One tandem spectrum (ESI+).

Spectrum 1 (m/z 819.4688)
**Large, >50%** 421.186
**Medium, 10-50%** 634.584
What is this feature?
Best ion formula, uncertain: C36H78NaO14P2+. This ion alone may not settle the call. RT 852 s.

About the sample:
Organism: Homo sapiens
Acquired on: LTQ Orbitrap Velos
Study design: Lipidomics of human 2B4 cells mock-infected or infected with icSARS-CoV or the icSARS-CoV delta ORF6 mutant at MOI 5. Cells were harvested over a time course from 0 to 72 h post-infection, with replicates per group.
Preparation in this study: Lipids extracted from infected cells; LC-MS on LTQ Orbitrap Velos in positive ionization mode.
Time: 36 h post-infection
Dose: MOI 5
Material: cells
Treatment: mock infection
Method: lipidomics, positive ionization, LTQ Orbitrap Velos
Strain: 2B4
Project: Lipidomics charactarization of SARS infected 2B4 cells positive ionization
